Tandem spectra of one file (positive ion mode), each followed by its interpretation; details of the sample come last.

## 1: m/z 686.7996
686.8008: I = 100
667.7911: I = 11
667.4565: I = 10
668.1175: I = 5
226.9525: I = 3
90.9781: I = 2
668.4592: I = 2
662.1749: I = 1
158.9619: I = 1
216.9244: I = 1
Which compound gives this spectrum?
Reads as inorganic or metal-containing ion. A better scan would help confirm this. It comes off at 693 s.

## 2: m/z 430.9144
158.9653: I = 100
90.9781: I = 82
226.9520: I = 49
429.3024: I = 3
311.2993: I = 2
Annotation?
Reads as inorganic or metal-containing ion. It comes off at 728 s.

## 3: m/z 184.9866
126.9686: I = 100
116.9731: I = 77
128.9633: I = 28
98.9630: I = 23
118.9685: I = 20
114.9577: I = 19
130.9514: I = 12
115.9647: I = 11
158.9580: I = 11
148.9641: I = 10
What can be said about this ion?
Reads as inorganic or metal-containing ion. It comes off at 731 s.

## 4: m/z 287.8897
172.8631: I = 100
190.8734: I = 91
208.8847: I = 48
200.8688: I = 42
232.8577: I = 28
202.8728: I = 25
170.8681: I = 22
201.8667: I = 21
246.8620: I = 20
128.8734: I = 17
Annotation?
Reads as inorganic or metal-containing ion. It comes off at 738 s.

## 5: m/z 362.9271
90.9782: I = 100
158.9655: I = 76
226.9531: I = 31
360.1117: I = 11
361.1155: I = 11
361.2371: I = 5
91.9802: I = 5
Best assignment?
Likely salt cluster ion: C2H9O10SNa6+. It comes off at 729 s.

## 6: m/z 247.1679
124.0881: I = 100 "C6H10N3+ (C6H9N3 lost)"
148.0894: I = 17 "C8H10N3+ (C4H9N3 lost)"
165.1152: I = 12 "C8H13N4+ (C4H6N2 lost)"
107.0613: I = 5 "C6H7N2+ (C6H12N4 lost)"
189.1172: I = 4
125.0880: I = 3
149.0938: I = 2
What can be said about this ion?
Ion formula probably C12H19N6+. It comes off at 730 s.

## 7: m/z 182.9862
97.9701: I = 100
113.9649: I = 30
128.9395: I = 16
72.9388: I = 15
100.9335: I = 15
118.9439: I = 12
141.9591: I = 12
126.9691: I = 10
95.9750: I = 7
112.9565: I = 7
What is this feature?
Reads as inorganic or metal-containing ion. It comes off at 741 s.

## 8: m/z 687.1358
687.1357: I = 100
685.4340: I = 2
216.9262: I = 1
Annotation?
Reads as inorganic or metal-containing ion. A better scan would help confirm this. It comes off at 700 s.

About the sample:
Source: Homo sapiens
MS platform: maXis
Method: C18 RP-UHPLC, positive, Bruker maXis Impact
Treatment: after probiotic supplement
Clinical group: pregnant
Material: vaginal swab
Study: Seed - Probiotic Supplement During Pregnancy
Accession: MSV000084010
